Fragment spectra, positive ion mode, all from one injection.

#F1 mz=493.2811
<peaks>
59.9607 | 2.4
70.0650 | 5.7 <C4H8N+>
84.0806 | 14.6 <C5H10N+>
86.0966 | 4.4 <C5H12N+>
92.9154 | 2.9
98.0962 | 7.0 <C6H12N+>
100.0757 | 5.5 <C5H10NO+>
103.8477 | 2.6
112.1118 | 9.9 <C7H14N+>
113.0708 | 6.4 <C5H9N2O+>
117.0335 | 3.7 <C8H5O+>
117.0910 | 7.6 <C6H13O2+>
119.0490 | 26.9 <C8H7O+>
120.0567 | 20.3 <C8H8O+•>
129.1383 | 2.9 <C7H17N2+>
133.0281 | 3.1 <C8H5O2+>
135.0433 | 3.7 <C8H7O2+>
145.0281 | 3.9 <C9H5O2+>
146.0362 | 8.3 <C9H6O2+•>
155.1175 | 23.7 <C8H15N2O+>
184.7846 | 3.0
229.2017 | 8.7 <C11H25N4O+>
251.0705 | 18.6 <C16H11O3+>
265.0854 | 31.5 <C17H13O3+>
493.2802 | 100.0 <precursor>
</peaks>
Tentative composition C28H37N4O4+. tR 245 s.

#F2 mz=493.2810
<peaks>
70.0650 | 7.3 <C4H8N+>
72.0805 | 4.3 <C4H10N+>
84.0806 | 16.8 <C5H10N+>
98.0963 | 13.3 <C6H12N+>
100.0756 | 6.2 <C5H10NO+>
112.1118 | 8.9 <C7H14N+>
117.0332 | 5.7 <C8H5O+>
119.0489 | 27.1 <C8H7O+>
120.0568 | 24.8 <C8H8O+•>
130.9942 | 4.0
155.1174 | 21.5 <C8H15N2O+>
251.0691 | 13.1 <C16H11O3+>
265.0851 | 32.1 <C17H13O3+>
488.5644 | 4.7
493.2805 | 100.0 <precursor>
</peaks>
C28H37N4O4+; most likely C28H36N4O4 as [M+H]+. No structure assigned. tR 249 s.
Structure candidates for C28H36N4O4 [M+H]+, most likely first: O=C1C2c3cc(ccc3OC2c2ccc(O)cc2)C2CC(O)=NCCCN1CCCCNCCCN2 0.24; O=C1CC2NCCCNCCCCN(CCCN1)C(=O)C=Cc1ccc(O)c(c1)Oc1ccc2cc1 0.20; O=C1CC2NCCCNCCCCN(CCCN1)C(=O)C1c3c(cccc32)OC1c1ccc(O)cc1 0.06; O=C1CC2NCCCCNCCCN(CCCN1)C(=O)C1c3cc2ccc3OC1c1ccc(O)cc1 0.03; something else 0.47

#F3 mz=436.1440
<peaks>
72.0806 | 32.3 <C4H10N+>
84.0806 | 40.1 <C5H10N+>
88.0392 | 36.7 <C3H6NO2+>
107.0491 | 37.6 <C7H7O+>
117.0334 | 45.9 <C8H5O+>
118.0413 | 21.6 <C8H6O+•>
122.0597 | 35.1 <C7H8NO+>
132.0446 | 21.7 <C8H6NO+>
133.0282 | 23.9 <C8H5O2+>
135.0446 | 22.4 <C8H7O2+>
136.0397 | 21.3 <C7H6NO2+>
145.0283 | 63.7 <C9H5O2+>
146.0360 | 100.0 <C9H6O2+•>
150.0548 | 57.0 <C8H8NO2+>
151.0390 | 36.0 <C8H7O3+>
178.0498 | 76.8 <C9H8NO3+>
179.0334 | 39.4 <C9H7O4+>
182.0441 | 33.2 <C8H8NO4+>
196.0602 | 59.4 <C9H10NO4+>
238.0705 | 38.3 <C11H12NO5+>
263.0693 | 52.1
290.0798 | 22.8
291.0646 | 60.8
340.1015 | 22.5 <C15H18NO8+ (C2H8O4 lost)>
348.1228 | 99.4
400.1211 | 30.8
418.1352 | 22.0 <C17H24NO11+ (H2O lost)>
419.1964 | 66.1
</peaks>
C17H26NO12+; most likely C17H25NO12 as [M+H]+. No structure assigned. This scan alone may not settle the call. tR 249 s.
Structure candidates for C17H25NO12 [M+H]+, most likely first: CC(=O)NC1C(O)CC(O)(C(=O)O)OC1C(OC(C)=O)C(COC(C)=O)OC(C)=O 0.42; CC(=O)NC1C(OC(C)=O)CC(O)(C(=O)O)OC1C(OC(C)=O)C(O)COC(C)=O 0.20; CC(=O)NC1C(OC(C)=O)CC(O)(C(=O)O)OC1C(O)C(COC(C)=O)OC(C)=O 0.05; something else 0.33

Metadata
Sample origin: Mus musculus
Instrument: Q Exactive
Extract: 70% methanol
Genotype: heterozygous Baat knockout
Material: feces
Study: BAAT knockout mouse metabolome
Tags: Mouse, bile acid, BAAT
Repository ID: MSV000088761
